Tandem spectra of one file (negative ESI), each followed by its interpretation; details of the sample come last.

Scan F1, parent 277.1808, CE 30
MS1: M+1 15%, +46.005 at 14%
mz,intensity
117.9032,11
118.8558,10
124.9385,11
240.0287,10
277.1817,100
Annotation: Best ion formula, uncertain: C17H25O3-. A better scan would help confirm this. Eluted at 1345 s.

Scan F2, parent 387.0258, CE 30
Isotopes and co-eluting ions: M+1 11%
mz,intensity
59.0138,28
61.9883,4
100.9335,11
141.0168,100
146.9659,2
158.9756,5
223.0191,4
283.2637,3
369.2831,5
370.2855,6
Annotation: Probably not a sample metabolite as such: salt cluster ion, C10H15O10Na4-. (p = 0.89). Eluted at 1345 s.

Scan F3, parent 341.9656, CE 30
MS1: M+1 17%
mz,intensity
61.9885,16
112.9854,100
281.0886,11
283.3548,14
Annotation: Likely inorganic or metal-containing ion. A better scan would help confirm this. (p = 0.78). Eluted at 1345 s.

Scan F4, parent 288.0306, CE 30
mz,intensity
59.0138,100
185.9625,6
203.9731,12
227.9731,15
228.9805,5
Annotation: Candidate ion formulas, none certain: C7H15NO7PS-, score 0.14. The spectrum may be mixed. Eluted at 1346 s.

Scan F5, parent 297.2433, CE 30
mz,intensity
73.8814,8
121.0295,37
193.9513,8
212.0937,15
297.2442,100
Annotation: Best ion formula, uncertain: C18H33O3-. A better scan would help confirm this. The spectrum may be mixed. Eluted at 1346 s.

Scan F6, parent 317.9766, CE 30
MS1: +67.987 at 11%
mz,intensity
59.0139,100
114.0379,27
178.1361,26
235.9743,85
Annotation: Probably not a sample metabolite as such: salt cluster ion, C6H11NO8PNaK-. A better scan would help confirm this. (p = 0.93). Eluted at 1346 s.

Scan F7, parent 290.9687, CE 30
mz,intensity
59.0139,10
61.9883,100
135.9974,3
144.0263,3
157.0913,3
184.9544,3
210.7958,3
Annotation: Candidate ion formulas, none certain: C8H5Cl2N4O4-, score 0.41. Eluted at 1346 s.

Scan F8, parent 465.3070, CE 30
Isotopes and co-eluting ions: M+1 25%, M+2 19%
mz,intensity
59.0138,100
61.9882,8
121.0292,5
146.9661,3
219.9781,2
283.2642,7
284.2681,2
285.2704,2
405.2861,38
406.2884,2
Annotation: Precursor loses C2H4O2 to 405.2861. Eluted at 1347 s.

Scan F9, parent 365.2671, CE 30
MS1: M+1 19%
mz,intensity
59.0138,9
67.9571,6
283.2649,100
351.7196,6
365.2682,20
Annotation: Best ion formula, uncertain: C20H38NaO4-. This ion alone may not settle the call. (p = 0.84). Eluted at 1347 s.
Assigned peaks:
  m/z 365.2682 C20H38NaO4- precursor
  m/z 283.2649 C18H35O2-
  m/z 59.0138 C2H3O2-

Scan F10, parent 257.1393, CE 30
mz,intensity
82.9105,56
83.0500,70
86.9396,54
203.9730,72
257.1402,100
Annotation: Best ion formula, uncertain: C13H21O5-. A better scan would help confirm this. The spectrum may be mixed. Eluted at 1347 s.

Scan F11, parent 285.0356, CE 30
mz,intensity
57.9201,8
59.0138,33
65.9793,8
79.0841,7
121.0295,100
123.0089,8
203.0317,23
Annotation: Candidate ion formulas, none certain: C10H9N2O8-, score 0.22. The spectrum may be mixed. Eluted at 1347 s.

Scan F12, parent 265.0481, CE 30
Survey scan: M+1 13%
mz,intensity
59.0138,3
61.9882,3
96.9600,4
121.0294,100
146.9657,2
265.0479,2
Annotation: Candidate ion formulas, none certain: C9H14O7P-, score 0.79. The first would be C9H15O7P as [M-H]-. Eluted at 1347 s.

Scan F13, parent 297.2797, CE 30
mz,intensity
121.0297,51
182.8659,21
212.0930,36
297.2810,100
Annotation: Best ion formula, uncertain: C19H37O2-. The spectrum may be mixed. Eluted at 1347 s.

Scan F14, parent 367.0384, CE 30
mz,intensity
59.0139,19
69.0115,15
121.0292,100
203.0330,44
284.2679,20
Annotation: Unassigned. The spectrum may be mixed. Eluted at 1347 s.

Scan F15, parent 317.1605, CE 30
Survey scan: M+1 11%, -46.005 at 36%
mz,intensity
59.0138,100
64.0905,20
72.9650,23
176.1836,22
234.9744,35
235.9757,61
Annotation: Best ion formula, uncertain: C15H25O7-. A better scan would help confirm this. Much of the strong signal is not assigned to this ion. Eluted at 1348 s.

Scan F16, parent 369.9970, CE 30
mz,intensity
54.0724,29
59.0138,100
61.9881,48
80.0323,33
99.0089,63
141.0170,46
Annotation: Probably not a sample metabolite as such: magnesium adduct ion, MgC16H9NO6Cl-. (p = 0.51) The spectrum may be mixed. Eluted at 1348 s.

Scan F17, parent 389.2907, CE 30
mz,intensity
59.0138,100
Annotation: Best ion formula, uncertain: C21H41O6-. (p = 0.85) The spectrum may be mixed. Eluted at 1348 s.
Assigned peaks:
  m/z 59.0138 C2H3O2-

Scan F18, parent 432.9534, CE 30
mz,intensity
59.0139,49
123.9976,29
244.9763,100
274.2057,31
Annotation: Likely inorganic or metal-containing ion. A better scan would help confirm this. (p = 0.78). Eluted at 1348 s.

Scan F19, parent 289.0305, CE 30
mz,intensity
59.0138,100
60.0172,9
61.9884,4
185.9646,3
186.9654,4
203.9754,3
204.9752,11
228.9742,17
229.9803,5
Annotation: No confident match or formula. The spectrum may be mixed. Eluted at 1348 s.

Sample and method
Organism or sample type: Caenorhabditis elegans
Acquired on: Thermo Orbitrap ID-X Tribrid
Sample metadata: genotype: osm-8(dr170) ptr-23(dr180) double mutant; material: whole worms (day 1 adults); time: day 1 adult; medium: NGM plates with OP50, 51 mM NaCl; method: negative mode lipidomics, C18; chromatography: Reversed phase; Thermo Accucore Vanquish C18+ UHPLC (100 x 2.1mm, 1.5um)
Title: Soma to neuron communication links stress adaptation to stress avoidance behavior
